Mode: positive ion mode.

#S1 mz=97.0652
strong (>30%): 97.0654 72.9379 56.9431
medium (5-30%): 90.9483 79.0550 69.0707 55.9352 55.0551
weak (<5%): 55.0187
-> Losses from the precursor: H2O to 79.0550. Small ions: 79.0550 C6H7+. Formula: undetermined. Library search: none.

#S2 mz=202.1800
strong (>30%): 202.1804 [C11H24NO2+ precursor] 102.0919 [C5H12NO+]
medium (5-30%): 62.0609 [C2H8NO+]
weak (<5%): 177.0892 175.0279 163.0345 119.9514 86.0970 [C5H12N+] 84.9603
-> [M+H]+ of C11H23NO2, probably 4-Hydroxy-1-(2-hydroxyethyl)-2,2,6,6-tetramethylpiperidine, CC1(C)CC(O)CC(C)(C)N1CCO. Likely class: Piperidines. (p = 0.76).
Ranked candidates for C11H23NO2 [M+H]+: 4-Hydroxy-1-(2-hydroxyethyl)-2,2,6,6-tetramethylpiperidine, CC1(C)CC(O)CC(C)(C)N1CCO (0.76) | 1-(2-hydroxyethyl)-2,2,5,6-tetramethylpiperidin-4-ol, CC1C(O)CC(C)(C)N(CCO)C1C (0.04) | 1-(2-hydroxyethyl)-2,2,5,5-tetramethylpiperidin-4-ol, CC1(C)CN(CCO)C(C)(C)CC1O (0.04) | other (0.16)

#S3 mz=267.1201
strong (>30%): 267.1205 [C12H20NaO5+ precursor] 209.0785 [C9H14NaO4+ (loss of C3H6O)]
medium (5-30%): 235.0926 197.8414 179.1043 [C9H16NaO2+ (loss of C3H4O3)] 169.0471 [C6H10NaO4+ (loss of C6H10O)] 123.0421 [C5H8NaO2+]
weak (<5%): 218.2692 195.7747 193.0835 [C9H14NaO3+ (loss of C3H6O2)] 140.9136 112.9927 84.9603 83.0861 [C6H11+] 74.9371 66.9125 53.9256
-> Composition C12H20NaO5+; not identified further. A better scan would help confirm this. (p = 0.91).

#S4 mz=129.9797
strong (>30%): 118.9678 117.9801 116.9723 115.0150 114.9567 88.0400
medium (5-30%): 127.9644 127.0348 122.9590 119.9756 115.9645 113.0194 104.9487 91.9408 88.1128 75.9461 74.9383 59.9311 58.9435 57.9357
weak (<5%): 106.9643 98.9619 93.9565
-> Reads as inorganic or metal-containing ion. (p = 0.80).

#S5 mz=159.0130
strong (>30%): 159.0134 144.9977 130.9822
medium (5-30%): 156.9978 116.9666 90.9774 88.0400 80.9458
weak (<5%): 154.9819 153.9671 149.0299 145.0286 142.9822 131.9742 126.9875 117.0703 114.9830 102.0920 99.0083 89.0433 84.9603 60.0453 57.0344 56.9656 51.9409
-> Reads as inorganic or metal-containing ion. (p = 0.80).

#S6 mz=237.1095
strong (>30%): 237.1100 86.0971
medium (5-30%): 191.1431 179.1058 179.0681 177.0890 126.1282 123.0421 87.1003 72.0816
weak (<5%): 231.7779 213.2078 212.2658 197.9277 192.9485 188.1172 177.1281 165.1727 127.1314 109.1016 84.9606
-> Losses from the precursor: C2H4O2 to 177.0890. Small ions: 109.1016 C8H13+. Formula: undetermined. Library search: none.

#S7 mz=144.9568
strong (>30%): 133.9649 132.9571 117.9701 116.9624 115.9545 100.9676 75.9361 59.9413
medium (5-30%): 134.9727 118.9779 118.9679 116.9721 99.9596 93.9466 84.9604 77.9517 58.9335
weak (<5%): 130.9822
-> Reads as inorganic or metal-containing ion. (p = 0.80).

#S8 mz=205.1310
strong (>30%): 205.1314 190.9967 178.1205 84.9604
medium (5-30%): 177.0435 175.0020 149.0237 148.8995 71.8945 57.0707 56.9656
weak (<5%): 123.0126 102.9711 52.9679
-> Best ion formula, uncertain: C10H18N2NaO+.

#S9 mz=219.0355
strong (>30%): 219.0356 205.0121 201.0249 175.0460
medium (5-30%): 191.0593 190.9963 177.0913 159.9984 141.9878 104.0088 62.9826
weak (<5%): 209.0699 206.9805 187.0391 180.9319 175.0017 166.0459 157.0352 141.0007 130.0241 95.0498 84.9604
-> Losses from the precursor: H2O to 201.0249, CO2 to 175.0460. Formula: undetermined. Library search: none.

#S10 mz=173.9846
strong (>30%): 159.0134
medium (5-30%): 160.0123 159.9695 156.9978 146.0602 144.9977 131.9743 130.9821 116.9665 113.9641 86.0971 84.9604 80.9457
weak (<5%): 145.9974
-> Reads as inorganic or metal-containing ion. (p = 0.80).

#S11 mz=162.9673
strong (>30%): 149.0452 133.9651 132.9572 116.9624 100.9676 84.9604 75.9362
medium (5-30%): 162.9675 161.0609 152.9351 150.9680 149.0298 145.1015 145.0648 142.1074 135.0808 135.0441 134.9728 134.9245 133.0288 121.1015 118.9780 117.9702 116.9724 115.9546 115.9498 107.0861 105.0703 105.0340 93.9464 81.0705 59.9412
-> Reads as inorganic or metal-containing ion. (p = 0.80).

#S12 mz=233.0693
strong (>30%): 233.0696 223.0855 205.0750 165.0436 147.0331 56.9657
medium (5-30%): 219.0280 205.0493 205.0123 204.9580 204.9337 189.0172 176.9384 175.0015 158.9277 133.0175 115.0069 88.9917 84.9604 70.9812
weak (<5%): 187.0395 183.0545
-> Likely calcium adduct ion: CaC8H17O5+. (p = 0.61).

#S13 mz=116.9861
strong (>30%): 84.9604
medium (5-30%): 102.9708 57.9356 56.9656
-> Reads as inorganic or metal-containing ion. (p = 0.80).

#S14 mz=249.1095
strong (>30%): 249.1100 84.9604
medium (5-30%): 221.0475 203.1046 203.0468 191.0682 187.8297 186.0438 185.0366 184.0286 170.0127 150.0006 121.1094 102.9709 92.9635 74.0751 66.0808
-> Best ion formula, uncertain: C12H18NaO4+. The call may need more than this one scan.

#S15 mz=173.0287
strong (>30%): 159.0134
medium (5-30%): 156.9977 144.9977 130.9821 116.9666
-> Likely magnesium adduct ion: MgC4H6N4ONa+. (p = 0.83).

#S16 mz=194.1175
strong (>30%): 194.1178 [C11H16NO2+ precursor] 135.0443 [C8H7O2+ (loss of C3H9N)] 84.9604
medium (5-30%): 102.9708 58.0660 [C3H8N+]
weak (<5%): 120.9810 107.0497 [C7H7O+ (loss of C4H9NO)]
-> [M]+ of C11H16NO2; best candidate, uncertain: (4-carboxyphenyl)methyl-trimethylazanium, C[N+](C)(C)Cc1ccc(C(=O)O)cc1. (p = 0.53).
Ranked candidates for C11H16NO2 [M]+: (4-carboxyphenyl)methyl-trimethylazanium, C[N+](C)(C)Cc1ccc(C(=O)O)cc1 (0.53) | (3-carboxyphenyl)methyl-trimethylazanium, C[N+](C)(C)Cc1cccc(C(=O)O)c1 (0.05) | other (0.42)

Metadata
Mass spectrometer: Q Exactive
Preparation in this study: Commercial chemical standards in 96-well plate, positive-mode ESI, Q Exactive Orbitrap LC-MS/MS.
Sample: method: positive ESI, Q Exactive Orbitrap; run type: standard
Project: MSMS-Chooser - GNPS00005
Tags: MSMS-Chooser, Chemical Standards, GNPS
Repository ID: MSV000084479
